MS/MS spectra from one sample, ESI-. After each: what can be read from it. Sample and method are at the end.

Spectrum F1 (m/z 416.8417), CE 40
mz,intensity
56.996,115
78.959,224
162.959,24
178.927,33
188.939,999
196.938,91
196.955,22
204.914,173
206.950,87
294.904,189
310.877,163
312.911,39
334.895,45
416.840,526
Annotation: Likely inorganic or metal-containing ion. RT = 962 s

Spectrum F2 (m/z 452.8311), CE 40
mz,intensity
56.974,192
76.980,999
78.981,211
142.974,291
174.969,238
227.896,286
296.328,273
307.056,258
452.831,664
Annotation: Likely inorganic or metal-containing ion. RT = 962 s

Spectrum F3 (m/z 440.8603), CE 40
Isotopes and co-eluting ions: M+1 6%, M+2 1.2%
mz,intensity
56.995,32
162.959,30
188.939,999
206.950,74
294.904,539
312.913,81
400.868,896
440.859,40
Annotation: Likely inorganic or metal-containing ion. RT = 962 s

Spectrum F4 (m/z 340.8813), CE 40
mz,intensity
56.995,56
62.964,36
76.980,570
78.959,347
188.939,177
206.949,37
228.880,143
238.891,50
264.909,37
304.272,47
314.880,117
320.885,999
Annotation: Likely inorganic or metal-containing ion. RT = 963 s

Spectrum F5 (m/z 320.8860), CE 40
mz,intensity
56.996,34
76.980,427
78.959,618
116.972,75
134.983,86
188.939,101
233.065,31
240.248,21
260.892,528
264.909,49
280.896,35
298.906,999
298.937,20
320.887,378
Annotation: Likely inorganic or metal-containing ion. RT = 963 s

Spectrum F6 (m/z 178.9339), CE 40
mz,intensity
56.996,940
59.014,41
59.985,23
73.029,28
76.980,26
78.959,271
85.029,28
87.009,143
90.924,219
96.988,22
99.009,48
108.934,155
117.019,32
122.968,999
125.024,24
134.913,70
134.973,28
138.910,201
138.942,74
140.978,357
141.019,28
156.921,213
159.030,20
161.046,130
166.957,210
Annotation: Likely inorganic or metal-containing ion. RT = 963 s

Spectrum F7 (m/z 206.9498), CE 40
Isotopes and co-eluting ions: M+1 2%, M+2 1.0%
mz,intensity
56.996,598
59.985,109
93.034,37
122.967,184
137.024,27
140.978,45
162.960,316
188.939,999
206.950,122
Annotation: Likely inorganic or metal-containing ion. RT = 963 s

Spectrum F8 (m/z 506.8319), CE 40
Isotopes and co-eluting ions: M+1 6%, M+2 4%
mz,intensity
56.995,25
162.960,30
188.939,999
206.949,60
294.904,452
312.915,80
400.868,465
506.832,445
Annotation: Likely inorganic or metal-containing ion. RT = 963 s

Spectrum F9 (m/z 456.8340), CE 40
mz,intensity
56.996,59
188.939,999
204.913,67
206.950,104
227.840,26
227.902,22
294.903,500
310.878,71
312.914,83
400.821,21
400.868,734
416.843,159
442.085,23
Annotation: Likely inorganic or metal-containing ion. RT = 964 s

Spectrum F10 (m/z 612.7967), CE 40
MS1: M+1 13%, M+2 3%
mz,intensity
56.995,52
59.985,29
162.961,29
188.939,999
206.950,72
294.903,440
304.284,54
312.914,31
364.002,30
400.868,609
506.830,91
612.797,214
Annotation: Likely inorganic or metal-containing ion. RT = 964 s

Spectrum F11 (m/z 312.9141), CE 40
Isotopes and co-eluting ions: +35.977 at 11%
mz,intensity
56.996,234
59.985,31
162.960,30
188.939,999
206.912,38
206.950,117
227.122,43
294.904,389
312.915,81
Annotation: Likely inorganic or metal-containing ion. RT = 964 s

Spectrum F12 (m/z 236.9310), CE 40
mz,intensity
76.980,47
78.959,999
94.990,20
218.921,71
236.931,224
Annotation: Likely inorganic or metal-containing ion. RT = 965 s

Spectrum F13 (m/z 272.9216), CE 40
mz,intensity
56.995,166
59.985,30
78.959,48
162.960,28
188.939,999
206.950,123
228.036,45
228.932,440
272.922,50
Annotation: Likely inorganic or metal-containing ion. RT = 965 s

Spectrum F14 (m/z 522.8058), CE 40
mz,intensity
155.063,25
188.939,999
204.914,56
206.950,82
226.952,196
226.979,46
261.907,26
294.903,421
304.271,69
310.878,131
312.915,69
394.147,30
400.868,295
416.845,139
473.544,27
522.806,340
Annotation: Likely inorganic or metal-containing ion. RT = 965 s

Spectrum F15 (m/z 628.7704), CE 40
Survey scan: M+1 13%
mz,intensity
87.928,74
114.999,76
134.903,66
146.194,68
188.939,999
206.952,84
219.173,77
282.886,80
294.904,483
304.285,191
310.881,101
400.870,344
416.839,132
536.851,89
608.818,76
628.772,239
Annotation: Likely inorganic or metal-containing ion. RT = 965 s

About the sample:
Mass spectrometer: Thermo Q Exactive HF-X Orbitrap
Method: data-dependent MS/MS, negative mode
Run type: pooled QC
Sample: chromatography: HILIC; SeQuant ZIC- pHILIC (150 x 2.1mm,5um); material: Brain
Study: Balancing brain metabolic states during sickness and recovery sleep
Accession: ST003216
